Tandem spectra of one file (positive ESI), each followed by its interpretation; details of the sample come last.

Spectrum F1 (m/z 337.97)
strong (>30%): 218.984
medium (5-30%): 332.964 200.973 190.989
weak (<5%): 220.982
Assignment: Likely inorganic or metal-containing ion. It comes off at 0.6 min.

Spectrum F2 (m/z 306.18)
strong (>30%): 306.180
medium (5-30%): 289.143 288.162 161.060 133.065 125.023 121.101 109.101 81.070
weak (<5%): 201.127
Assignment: Fragments with one fitting formula: 125.023 C6H5O3+, 121.101 C9H13+, 109.101 C8H13+, 81.070 C6H9+. It comes off at 6.6 min.

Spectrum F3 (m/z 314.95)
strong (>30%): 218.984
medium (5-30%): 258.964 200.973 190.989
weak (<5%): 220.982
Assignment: Likely inorganic or metal-containing ion. It comes off at 0.6 min.

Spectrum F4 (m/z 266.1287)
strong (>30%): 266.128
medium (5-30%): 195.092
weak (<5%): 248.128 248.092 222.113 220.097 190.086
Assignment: No annotation. It comes off at 4.0 min.

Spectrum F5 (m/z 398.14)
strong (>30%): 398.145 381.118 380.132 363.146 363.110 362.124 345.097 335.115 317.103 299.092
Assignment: Reads as calcium adduct ion (CaC13H30N2O7S+). It comes off at 2.7 min.

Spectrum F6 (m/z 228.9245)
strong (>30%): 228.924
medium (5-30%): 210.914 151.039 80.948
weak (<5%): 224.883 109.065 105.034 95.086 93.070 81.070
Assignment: Not annotated. It comes off at 0.8 min.

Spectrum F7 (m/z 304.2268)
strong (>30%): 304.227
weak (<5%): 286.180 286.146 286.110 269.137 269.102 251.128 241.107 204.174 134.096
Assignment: Fragments with one fitting formula: 134.096 C9H12N+. It comes off at 4.9 min.

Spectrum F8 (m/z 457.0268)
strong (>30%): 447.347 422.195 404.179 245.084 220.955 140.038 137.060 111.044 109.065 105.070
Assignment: Fragments with one fitting formula: 137.060 C8H9O2+, 111.044 C6H7O2+, 109.065 C7H9O+, 105.070 C8H9+. It comes off at 6.0 min.

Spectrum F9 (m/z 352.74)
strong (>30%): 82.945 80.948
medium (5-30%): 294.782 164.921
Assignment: Likely inorganic or metal-containing ion. It comes off at 0.6 min.

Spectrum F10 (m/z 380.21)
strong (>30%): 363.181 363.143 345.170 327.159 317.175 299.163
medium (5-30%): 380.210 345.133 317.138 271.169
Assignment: Not annotated. It comes off at 6.5 min.

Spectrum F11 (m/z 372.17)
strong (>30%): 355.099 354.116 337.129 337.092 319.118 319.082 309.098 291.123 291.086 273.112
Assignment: Likely metal adduct ion. It comes off at 2.7 min.

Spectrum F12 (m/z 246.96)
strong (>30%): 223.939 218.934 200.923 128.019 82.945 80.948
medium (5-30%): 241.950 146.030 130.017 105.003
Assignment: Likely inorganic or metal-containing ion. It comes off at 0.6 min.

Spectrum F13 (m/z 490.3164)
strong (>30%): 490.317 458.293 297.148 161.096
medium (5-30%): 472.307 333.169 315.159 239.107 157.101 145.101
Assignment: Fragments with one fitting formula: 157.101 C12H13+, 145.101 C11H13+. It comes off at 6.7 min.

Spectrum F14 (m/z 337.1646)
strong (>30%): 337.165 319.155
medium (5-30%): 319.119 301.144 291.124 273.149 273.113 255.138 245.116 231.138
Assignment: No confident match or formula. It comes off at 4.8 min.

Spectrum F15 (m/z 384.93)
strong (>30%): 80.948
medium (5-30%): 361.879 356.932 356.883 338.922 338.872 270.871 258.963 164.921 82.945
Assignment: Likely inorganic or metal-containing ion. It comes off at 0.6 min.

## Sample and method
Source given for the study: environmental samples
MS platform: Q Exactive
Study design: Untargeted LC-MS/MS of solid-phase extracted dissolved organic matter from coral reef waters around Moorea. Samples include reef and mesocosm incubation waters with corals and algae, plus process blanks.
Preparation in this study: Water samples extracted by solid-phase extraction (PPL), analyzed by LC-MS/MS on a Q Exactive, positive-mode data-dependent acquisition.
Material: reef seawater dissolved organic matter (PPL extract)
Extract: solid-phase extraction (PPL)
Setting: coral reef, Moorea
Dataset: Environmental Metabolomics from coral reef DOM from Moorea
